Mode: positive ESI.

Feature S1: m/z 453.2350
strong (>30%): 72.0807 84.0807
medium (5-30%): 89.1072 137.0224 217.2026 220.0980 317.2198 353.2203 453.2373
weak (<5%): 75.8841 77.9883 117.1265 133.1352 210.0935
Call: Small ions: 89.1072 C4H13N2+, 84.0807 C5H10N+, 72.0807 C4H10N+. Eluted at 3.3 min.

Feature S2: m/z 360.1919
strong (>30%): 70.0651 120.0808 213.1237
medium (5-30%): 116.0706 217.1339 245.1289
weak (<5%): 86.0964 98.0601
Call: Likely Phe-Pro-Pro, NC(Cc1ccccc1)C(=O)N1CCCC1C(=O)N1CCCC1C(=O)O or a close isomer (C19H25N3O4, [M+H]+). Class: Polypeptides. Eluted at 3.4 min.
Peak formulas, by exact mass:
  70.0651 = C4H8N+
  116.0706 = C5H10NO2+
  120.0808 = C8H10N+
  213.1237 = C10H17N2O3+
  217.1339 = C13H17N2O+
  245.1289 = C14H17N2O2+
Ranked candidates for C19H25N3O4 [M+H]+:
  Phe-Pro-Pro, NC(Cc1ccccc1)C(=O)N1CCCC1C(=O)N1CCCC1C(=O)O: 0.73
  not listed: 0.27

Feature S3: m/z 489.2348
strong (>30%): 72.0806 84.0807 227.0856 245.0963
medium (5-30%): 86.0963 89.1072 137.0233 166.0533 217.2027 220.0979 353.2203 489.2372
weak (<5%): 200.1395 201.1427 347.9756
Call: [M+H]+ of C24H32N4O7, probably Cepaciachelin, NCCCCNC(=O)C(CCCCNC(=O)c1cccc(O)c1O)NC(=O)c1cccc(O)c1O. Eluted at 3.4 min.
Peak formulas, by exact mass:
  72.0806 = C4H10N+
  84.0807 = C5H10N+
  86.0963 = C5H12N+
  89.1072 = C4H13N2+
  137.0233 = C7H5O3+
  217.2027 = C10H25N4O+
  227.0856 = C18H11+
  245.0963 = C18H13O+
  489.2372 = precursor
Ranked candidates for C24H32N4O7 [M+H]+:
  Cepaciachelin, NCCCCNC(=O)C(CCCCNC(=O)c1cccc(O)c1O)NC(=O)c1cccc(O)c1O: 0.72
  not listed: 0.28

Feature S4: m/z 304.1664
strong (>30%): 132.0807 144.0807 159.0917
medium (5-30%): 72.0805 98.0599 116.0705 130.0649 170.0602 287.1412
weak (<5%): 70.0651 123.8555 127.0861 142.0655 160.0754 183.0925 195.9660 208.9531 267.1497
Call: Likely tryptophylvaline, CC(C)C(NC(=O)C(N)Cc1c[nH]c2ccccc12)C(=O)O or a close isomer (C16H21N3O3, [M+H]+). Class: Carboxylic acids and derivatives. Eluted at 3.4 min.
Peak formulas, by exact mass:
  70.0651 = C4H8N+
  72.0805 = C4H10N+
  98.0599 = C5H8NO+
  116.0705 = C5H10NO2+
  130.0649 = C9H8N+
  132.0807 = C9H10N+
  144.0807 = C10H10N+
  159.0917 = C10H11N2+
  170.0602 = C11H8NO+
  183.0925 = C12H11N2+
Ranked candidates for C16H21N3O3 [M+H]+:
  tryptophylvaline, CC(C)C(NC(=O)C(N)Cc1c[nH]c2ccccc12)C(=O)O: 0.74
  not listed: 0.26

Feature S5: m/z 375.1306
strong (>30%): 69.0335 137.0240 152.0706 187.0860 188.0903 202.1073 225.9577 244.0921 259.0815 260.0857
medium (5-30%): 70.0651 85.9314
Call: Ion C17H19N4O6+, likely [M+H]+ of C17H18N4O6; structure open. Class: Pteridines and derivatives. This scan alone may not settle the call. Eluted at 3.4 min.
Peak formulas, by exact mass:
  69.0335 = C4H5O+
  70.0651 = C4H8N+
  137.0240 = C7H5O3+
  152.0706 = C8H10NO2+
  187.0860 = C11H11N2O+
  244.0921 = C9H14N3O5+
  259.0815 = C12H11N4O3+

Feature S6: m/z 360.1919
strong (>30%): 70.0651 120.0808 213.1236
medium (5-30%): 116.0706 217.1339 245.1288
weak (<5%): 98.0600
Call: Likely Phe-Pro-Pro, NC(Cc1ccccc1)C(=O)N1CCCC1C(=O)N1CCCC1C(=O)O or a close isomer (C19H25N3O4, [M+H]+). Class: Polypeptides. Eluted at 3.4 min.
Peak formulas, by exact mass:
  70.0651 = C4H8N+
  116.0706 = C5H10NO2+
  120.0808 = C8H10N+
  213.1236 = C10H17N2O3+
  217.1339 = C13H17N2O+
  245.1288 = C14H17N2O2+
Ranked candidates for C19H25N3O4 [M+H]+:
  Phe-Pro-Pro, NC(Cc1ccccc1)C(=O)N1CCCC1C(=O)N1CCCC1C(=O)O: 0.73
  not listed: 0.27

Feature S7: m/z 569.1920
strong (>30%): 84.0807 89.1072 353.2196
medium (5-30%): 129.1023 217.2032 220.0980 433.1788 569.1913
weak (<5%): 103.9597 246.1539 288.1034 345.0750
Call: Small ions: 129.1023 C6H13N2O+, 89.1072 C4H13N2+, 84.0807 C5H10N+. Eluted at 3.5 min.

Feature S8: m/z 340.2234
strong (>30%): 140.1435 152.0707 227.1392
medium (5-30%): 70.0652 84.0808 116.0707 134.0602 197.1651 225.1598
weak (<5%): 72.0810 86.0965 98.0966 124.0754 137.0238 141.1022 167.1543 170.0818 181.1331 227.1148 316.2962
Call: Ion C17H30N3O4+, likely [M+H]+ of C17H29N3O4; structure open. Class: Carboxylic acids and derivatives. Eluted at 3.5 min.
Peak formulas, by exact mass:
  70.0652 = C4H8N+
  84.0808 = C5H10N+
  86.0965 = C5H12N+
  116.0707 = C5H10NO2+
  134.0602 = C8H8NO+
  140.1435 = C9H18N+
  152.0707 = C8H10NO2+
  197.1651 = C11H21N2O+
  225.1598 = C12H21N2O2+
  227.1392 = C11H19N2O3+

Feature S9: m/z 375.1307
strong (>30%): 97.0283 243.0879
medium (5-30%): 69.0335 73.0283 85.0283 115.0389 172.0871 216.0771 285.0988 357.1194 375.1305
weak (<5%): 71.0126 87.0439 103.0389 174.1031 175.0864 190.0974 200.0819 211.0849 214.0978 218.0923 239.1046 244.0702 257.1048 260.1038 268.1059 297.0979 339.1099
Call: Ion C17H19N4O6+, likely [M+H]+ of C17H18N4O6; structure open. Class: Pteridines and derivatives. Eluted at 3.6 min.
Peak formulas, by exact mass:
  69.0335 = C4H5O+
  73.0283 = C3H5O2+
  85.0283 = C4H5O2+
  97.0283 = C5H5O2+
  115.0389 = C5H7O3+
  172.0871 = C10H10N3+
  216.0771 = C11H10N3O2+
  243.0879 = C12H11N4O2+
  285.0988 = C14H13N4O3+ loss of C3H6O3
  357.1194 = C17H17N4O5+ loss of H2O
  375.1305 = precursor
Ranked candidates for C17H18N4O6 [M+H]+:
  Vitamin B2 aldehyde, Cc1cc2nc3c(=O)[nH]c(=O)nc-3n(CC(O)C(O)C(O)C=O)c2cc1C: 0.30
  Cc1cc2nc3c(=O)[nH]c(=O)nc-3n(CC3OC(O)C(O)C3O)c2cc1C: 0.14
  not listed: 0.56

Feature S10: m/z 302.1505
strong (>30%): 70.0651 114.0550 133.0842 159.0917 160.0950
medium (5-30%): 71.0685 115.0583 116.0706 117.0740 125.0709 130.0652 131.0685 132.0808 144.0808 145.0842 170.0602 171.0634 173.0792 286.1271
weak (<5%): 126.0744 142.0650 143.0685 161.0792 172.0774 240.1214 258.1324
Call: Composition C16H20N3O3+; not identified further. Class: Carboxylic acids and derivatives. Eluted at 3.6 min.
Peak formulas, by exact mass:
  70.0651 = C4H8N+
  114.0550 = C5H8NO2+
  116.0706 = C5H10NO2+
  125.0709 = C6H9N2O+
  130.0652 = C9H8N+
  132.0808 = C9H10N+
  144.0808 = C10H10N+
  159.0917 = C10H11N2+
  170.0602 = C11H8NO+
  171.0634 = C6H9N3O3+•

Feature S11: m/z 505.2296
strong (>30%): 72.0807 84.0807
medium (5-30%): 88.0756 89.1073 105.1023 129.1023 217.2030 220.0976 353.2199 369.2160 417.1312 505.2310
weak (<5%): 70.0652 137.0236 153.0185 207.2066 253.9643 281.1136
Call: Ion C24H33N4O8+, likely [M+H]+ of C24H32N4O8; structure open. This scan alone may not settle the call. Eluted at 3.6 min.
Peak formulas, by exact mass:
  70.0652 = C4H8N+
  72.0807 = C4H10N+
  84.0807 = C5H10N+
  88.0756 = C4H10NO+
  89.1073 = C4H13N2+
  105.1023 = C4H13N2O+
  129.1023 = C6H13N2O+
  217.2030 = C10H25N4O+
  220.0976 = C12H14NO3+
  369.2160 = C22H29N2O3+
  505.2310 = precursor

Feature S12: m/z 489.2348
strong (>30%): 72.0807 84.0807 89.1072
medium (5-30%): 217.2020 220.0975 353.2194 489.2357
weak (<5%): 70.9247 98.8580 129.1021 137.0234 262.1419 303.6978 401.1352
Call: [M+H]+ of C24H32N4O7, probably Cepaciachelin, NCCCCNC(=O)C(CCCCNC(=O)c1cccc(O)c1O)NC(=O)c1cccc(O)c1O. Class: Benzene and substituted derivatives. Eluted at 3.6 min.
Peak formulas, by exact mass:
  72.0807 = C4H10N+
  84.0807 = C5H10N+
  89.1072 = C4H13N2+
  129.1021 = C6H13N2O+
  137.0234 = C7H5O3+
  217.2020 = C10H25N4O+
  220.0975 = C12H14NO3+
  489.2357 = precursor
Ranked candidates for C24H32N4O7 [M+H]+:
  Cepaciachelin, NCCCCNC(=O)C(CCCCNC(=O)c1cccc(O)c1O)NC(=O)c1cccc(O)c1O: 0.73
  not listed: 0.27

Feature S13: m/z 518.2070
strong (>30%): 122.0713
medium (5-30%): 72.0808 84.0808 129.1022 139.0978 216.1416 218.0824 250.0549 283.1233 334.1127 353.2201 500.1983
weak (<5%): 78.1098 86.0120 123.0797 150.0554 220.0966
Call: Small ions: 139.0978 C6H11N4+, 129.1022 C6H13N2O+, 122.0713 C6H8N3+, 84.0808 C5H10N+, 72.0808 C4H10N+. Candidate ion formulas, none certain: C24H32N5O6S+ 0.14. Eluted at 3.7 min.

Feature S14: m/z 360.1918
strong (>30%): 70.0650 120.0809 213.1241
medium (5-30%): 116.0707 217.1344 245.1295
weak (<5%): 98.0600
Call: Likely Phe-Pro-Pro, NC(Cc1ccccc1)C(=O)N1CCCC1C(=O)N1CCCC1C(=O)O or a close isomer (C19H25N3O4, [M+H]+). Class: Polypeptides. Eluted at 3.7 min.
Peak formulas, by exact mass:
  70.0650 = C4H8N+
  116.0707 = C5H10NO2+
  120.0809 = C8H10N+
  213.1241 = C10H17N2O3+
  217.1344 = C13H17N2O+
  245.1295 = C14H17N2O2+
Ranked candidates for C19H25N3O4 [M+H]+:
  Phe-Pro-Pro, NC(Cc1ccccc1)C(=O)N1CCCC1C(=O)N1CCCC1C(=O)O: 0.73
  not listed: 0.27

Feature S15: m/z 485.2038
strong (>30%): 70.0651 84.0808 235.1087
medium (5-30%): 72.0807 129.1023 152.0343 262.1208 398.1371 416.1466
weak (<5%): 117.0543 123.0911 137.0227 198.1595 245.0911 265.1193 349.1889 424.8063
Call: Tentative composition C24H29N4O7+. Eluted at 3.7 min.
Peak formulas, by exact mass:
  70.0651 = C4H8N+
  72.0807 = C4H10N+
  84.0808 = C5H10N+
  129.1023 = C6H13N2O+
  137.0227 = C7H5O3+
  152.0343 = C7H6NO3+
  198.1595 = C10H20N3O+
  235.1087 = C12H15N2O3+
  265.1193 = C13H17N2O4+
  416.1466 = C20H22N3O7+ loss of C4H7N

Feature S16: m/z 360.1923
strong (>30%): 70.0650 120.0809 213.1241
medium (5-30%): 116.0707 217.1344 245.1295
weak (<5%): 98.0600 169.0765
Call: Likely Phe-Pro-Pro, NC(Cc1ccccc1)C(=O)N1CCCC1C(=O)N1CCCC1C(=O)O or a close isomer (C19H25N3O4, [M+H]+). Class: Polypeptides. Eluted at 3.7 min.
Peak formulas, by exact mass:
  70.0650 = C4H8N+
  116.0707 = C5H10NO2+
  120.0809 = C8H10N+
  213.1241 = C10H17N2O3+
  217.1344 = C13H17N2O+
Ranked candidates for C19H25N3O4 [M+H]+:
  Phe-Pro-Pro, NC(Cc1ccccc1)C(=O)N1CCCC1C(=O)N1CCCC1C(=O)O: 0.73
  not listed: 0.27

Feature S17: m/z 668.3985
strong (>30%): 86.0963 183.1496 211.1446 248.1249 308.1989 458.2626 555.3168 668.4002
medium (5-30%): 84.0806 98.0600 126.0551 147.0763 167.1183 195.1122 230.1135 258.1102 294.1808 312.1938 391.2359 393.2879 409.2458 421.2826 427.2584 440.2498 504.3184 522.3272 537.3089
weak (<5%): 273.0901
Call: [M+H]+ of C31H53N7O9; a weak lead is CCC(C)C(N)C(=O)N1CCCC1C(=O)N1CCCC1C(=O)NC(CC(C)C)C(=O)NC(C(=O)NC(CCC(N)=O)C(=O)O)C(C)O or something close to it. Class: Polypeptides. Eluted at 3.8 min.
Peak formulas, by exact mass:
  84.0806 = C5H10N+
  86.0963 = C5H12N+
  98.0600 = C5H8NO+
  126.0551 = C6H8NO2+
  147.0763 = C5H11N2O3+
  167.1183 = C9H15N2O+
  183.1496 = C10H19N2O+
  195.1122 = C10H15N2O2+
  211.1446 = C11H19N2O2+
  230.1135 = C9H16N3O4+
  258.1102 = C11H12N7O+
  273.0901 = C19H13O2+
  294.1808 = C15H24N3O3+
  312.1938 = C16H22N7+
  427.2584 = C25H35N2O4+
  440.2498 = C20H34N5O6+
  522.3272 = C26H44N5O6+
  537.3089 = C30H41N4O5+
  555.3168 = C30H43N4O6+
  668.4002 = precursor
Ranked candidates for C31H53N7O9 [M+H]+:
  CCC(C)C(N)C(=O)N1CCCC1C(=O)N1CCCC1C(=O)NC(CC(C)C)C(=O)NC(C(=O)NC(CCC(N)=O)C(=O)O)C(C)O: 0.24
  not listed: 0.76

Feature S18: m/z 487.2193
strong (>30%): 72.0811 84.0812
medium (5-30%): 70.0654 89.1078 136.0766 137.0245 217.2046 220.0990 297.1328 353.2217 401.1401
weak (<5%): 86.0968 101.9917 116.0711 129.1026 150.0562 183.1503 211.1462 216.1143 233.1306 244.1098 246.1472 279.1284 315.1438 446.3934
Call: Ion C24H31N4O7+, likely [M+H]+ of C24H30N4O7; structure open. Class: Benzene and substituted derivatives. This scan alone may not settle the call. Eluted at 3.8 min.
Peak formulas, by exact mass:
  70.0654 = C4H8N+
  72.0811 = C4H10N+
  84.0812 = C5H10N+
  86.0968 = C5H12N+
  89.1078 = C4H13N2+
  129.1026 = C6H13N2O+
  136.0766 = C8H10NO+
  220.0990 = C15H12N2+•
  297.1328 = C15H21O6+
  353.2217 = C22H29N2O2+

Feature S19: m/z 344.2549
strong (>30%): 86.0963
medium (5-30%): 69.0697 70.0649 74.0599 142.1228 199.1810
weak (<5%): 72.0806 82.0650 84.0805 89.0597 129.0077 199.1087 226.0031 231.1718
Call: [M+H]+ of C17H33N3O4; a weak lead is Leu-Ile-Val, CCC(C)C(NC(=O)C(N)CC(C)C)C(=O)NC(C(=O)O)C(C)C or something close to it. Eluted at 3.8 min.
Peak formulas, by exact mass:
  69.0697 = C5H9+
  70.0649 = C4H8N+
  74.0599 = C3H8NO+
  86.0963 = C5H12N+
  142.1228 = C8H16NO+
  199.1810 = C11H23N2O+
Ranked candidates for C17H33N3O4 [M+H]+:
  Ile-Ile-Val, CCC(C)C(N)C(=O)NC(C(=O)NC(C(=O)O)C(C)C)C(C)CC: 0.18
  Leu-Ile-Val, CCC(C)C(NC(=O)C(N)CC(C)C)C(=O)NC(C(=O)O)C(C)C: 0.07
  Ile-Leu-Val, CCC(C)C(N)C(=O)NC(CC(C)C)C(=O)NC(C(=O)O)C(C)C: 0.07
  Leu-Leu-Val, CC(C)CC(N)C(=O)NC(CC(C)C)C(=O)NC(C(=O)O)C(C)C: 0.05
  not listed: 0.63

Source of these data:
Organism: Burkholderia
Instrument: Orbitrap ID-X
Study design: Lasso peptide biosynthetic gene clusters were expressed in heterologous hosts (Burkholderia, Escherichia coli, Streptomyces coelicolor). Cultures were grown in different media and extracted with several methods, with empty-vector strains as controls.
Extract: butanol
Method: Orbitrap ID-X LC-MS/MS
Medium: M9
Data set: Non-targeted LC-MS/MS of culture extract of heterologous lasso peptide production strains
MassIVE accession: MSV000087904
